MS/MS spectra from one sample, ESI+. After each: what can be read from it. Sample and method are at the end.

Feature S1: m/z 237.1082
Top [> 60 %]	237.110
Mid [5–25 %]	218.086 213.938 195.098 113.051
Ion formula C11H18NaO4+; adduct and structure open. This ion alone may not settle the call. RT = 3.8 min

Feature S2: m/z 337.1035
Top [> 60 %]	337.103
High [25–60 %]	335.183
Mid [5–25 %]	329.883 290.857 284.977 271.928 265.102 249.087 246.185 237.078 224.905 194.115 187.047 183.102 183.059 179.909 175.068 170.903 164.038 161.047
Ion formula C18H18NaO5+; adduct and structure open. This ion alone may not settle the call. Much of the strong signal is not assigned to this ion. RT = 3.8 min

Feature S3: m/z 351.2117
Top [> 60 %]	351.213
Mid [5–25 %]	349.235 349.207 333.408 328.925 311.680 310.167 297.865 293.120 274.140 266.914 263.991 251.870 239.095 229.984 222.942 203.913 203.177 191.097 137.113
Ion formula probably C20H31O5+. A better scan would help confirm this. Much of the strong signal is not assigned to this ion. RT = 3.8 min

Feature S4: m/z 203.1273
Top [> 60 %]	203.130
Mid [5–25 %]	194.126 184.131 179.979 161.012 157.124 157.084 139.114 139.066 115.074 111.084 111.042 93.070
Ion formula C10H19O4+; adduct and structure open. A better scan would help confirm this. RT = 3.9 min

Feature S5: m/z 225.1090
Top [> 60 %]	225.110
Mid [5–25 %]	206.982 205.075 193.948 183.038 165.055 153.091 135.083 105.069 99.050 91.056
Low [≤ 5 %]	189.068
Ion formula C10H18NaO4+; adduct and structure open. This ion alone may not settle the call. RT = 3.9 min

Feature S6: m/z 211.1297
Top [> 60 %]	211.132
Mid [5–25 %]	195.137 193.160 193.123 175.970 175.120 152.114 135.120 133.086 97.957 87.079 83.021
Ion formula C10H20NaO3+; adduct and structure open. This ion alone may not settle the call. RT = 4.0 min

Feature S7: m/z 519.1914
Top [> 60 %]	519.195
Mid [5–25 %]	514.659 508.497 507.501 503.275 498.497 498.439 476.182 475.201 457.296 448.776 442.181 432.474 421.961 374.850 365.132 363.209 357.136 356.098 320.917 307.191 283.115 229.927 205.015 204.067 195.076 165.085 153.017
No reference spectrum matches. No confident formula. Mass differences fit HNCO to 476.182, CO2 to 475.201, C6H10O5 to 357.136. RT = 4.0 min

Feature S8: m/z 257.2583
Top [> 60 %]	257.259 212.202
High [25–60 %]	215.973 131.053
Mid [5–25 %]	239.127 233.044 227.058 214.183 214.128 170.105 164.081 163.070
Ion formula C15H33N2O+; adduct and structure open. A better scan would help confirm this. RT = 4.0 min

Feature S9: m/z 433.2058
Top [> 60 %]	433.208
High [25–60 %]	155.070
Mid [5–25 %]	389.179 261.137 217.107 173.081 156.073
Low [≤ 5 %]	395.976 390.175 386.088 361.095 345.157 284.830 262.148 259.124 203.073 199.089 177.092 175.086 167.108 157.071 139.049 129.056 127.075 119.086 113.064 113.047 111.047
Tentatively 1,4,7,14,17,20-hexaoxacyclohexacosane-8,13,21,26-tetrone, O=C1CCCCC(=O)OCCOCCOC(=O)CCCCC(=O)OCCOCCO1 (C20H32O10, [M+H]+). Likely class: Carboxylic acids and derivatives. Estimated probability 0.62. RT = 4.1 min.
Structure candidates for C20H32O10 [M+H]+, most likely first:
1,4,7,14,17,20-hexaoxacyclohexacosane-8,13,21,26-tetrone, O=C1CCCCC(=O)OCCOCCOC(=O)CCCCC(=O)OCCOCCO1, p=62%
something else, p=38%
Peaks:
119.086 C9H11+
127.075 C7H11O2+
129.056 C6H9O3+
155.070 C8H11O3+
167.108 C10H15O2+
173.081 C8H13O4+
177.092 C11H13O2+
203.073 C12H11O3+
217.107 C10H17O5+
261.137 C12H21O6+ (C8H12O4 lost)
345.157 C16H25O8+ (C4H8O2 lost)
389.179 C18H29O9+ (C2H4O lost)
433.208 precursor

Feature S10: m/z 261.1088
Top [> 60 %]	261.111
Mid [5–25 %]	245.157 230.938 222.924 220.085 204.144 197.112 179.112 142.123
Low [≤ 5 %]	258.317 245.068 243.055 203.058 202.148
Ion formula probably C13H18NaO4+. This ion alone may not settle the call. RT = 4.1 min

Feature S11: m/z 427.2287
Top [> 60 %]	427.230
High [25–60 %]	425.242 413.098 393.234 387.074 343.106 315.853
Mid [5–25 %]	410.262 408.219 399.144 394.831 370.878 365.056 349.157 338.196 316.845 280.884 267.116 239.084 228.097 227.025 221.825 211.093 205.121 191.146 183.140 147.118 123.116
Ion formula C20H36NaO8+; adduct and structure open. This ion alone may not settle the call. Much of the strong signal is not assigned to this ion. RT = 4.1 min

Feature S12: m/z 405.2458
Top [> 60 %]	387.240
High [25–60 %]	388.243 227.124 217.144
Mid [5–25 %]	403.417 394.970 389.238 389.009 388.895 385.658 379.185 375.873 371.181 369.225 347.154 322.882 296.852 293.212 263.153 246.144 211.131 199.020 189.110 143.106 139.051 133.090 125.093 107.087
Ion formula C20H37O8+; adduct and structure open. A better scan would help confirm this. Much of the strong signal is not assigned to this ion. RT = 4.2 min

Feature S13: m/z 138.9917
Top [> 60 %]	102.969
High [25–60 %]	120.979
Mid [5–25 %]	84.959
Reads as calcium adduct ion (CaCH7O5+). Estimated probability 0.79. RT = 4.2 min

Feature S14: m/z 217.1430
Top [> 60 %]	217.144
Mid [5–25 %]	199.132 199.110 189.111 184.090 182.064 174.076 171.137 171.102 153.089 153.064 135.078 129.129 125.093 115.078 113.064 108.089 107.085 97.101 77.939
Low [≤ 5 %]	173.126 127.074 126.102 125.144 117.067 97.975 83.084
Ion formula C11H21O4+; adduct and structure open. A better scan would help confirm this. RT = 4.3 min

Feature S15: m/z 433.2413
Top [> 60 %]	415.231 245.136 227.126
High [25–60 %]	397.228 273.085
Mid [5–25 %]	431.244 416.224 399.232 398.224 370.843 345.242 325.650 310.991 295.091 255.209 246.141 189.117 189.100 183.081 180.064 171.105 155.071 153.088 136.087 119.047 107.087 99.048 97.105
Ion formula probably C21H37O9+. RT = 4.3 min

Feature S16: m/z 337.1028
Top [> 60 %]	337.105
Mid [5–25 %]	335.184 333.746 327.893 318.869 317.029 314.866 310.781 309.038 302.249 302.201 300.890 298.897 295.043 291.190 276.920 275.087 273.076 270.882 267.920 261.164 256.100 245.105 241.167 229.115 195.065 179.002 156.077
Ion formula probably C18H18NaO5+. This ion alone may not settle the call. RT = 4.4 min

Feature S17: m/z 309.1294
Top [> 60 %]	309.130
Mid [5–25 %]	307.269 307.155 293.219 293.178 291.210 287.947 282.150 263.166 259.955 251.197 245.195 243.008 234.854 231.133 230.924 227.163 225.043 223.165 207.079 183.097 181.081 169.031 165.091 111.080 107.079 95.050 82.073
Ion formula probably C14H22NaO6+. This ion alone may not settle the call. RT = 4.5 min

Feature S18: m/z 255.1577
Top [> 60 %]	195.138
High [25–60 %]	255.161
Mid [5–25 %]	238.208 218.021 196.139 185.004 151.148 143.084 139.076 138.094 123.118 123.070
Ion formula probably C14H23O4+. A better scan would help confirm this. Estimated probability 0.76. RT = 4.5 min.
Peaks:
123.118 C9H15+ (C5H8O4 lost)
139.076 C8H11O2+ (C6H12O2 lost)
151.148 C11H19+ (C3H4O4 lost)
195.138 C12H19O2+ (C2H4O2 lost)
255.161 precursor

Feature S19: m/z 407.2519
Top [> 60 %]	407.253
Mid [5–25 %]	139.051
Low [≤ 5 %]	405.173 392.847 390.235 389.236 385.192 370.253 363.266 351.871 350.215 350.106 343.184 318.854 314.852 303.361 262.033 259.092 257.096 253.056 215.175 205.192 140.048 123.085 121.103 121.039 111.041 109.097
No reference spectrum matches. No confident formula. Mass differences fit CO2 to 363.266. Small ions: 121.103 C9H13+. RT = 4.5 min

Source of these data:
Source: Homo sapiens
MS platform: maXis
Method: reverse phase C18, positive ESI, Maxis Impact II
Clinical group: healthy
Time: Week 6
Material: skin swab, armpit
Data set: Lululemon clothes study
Repository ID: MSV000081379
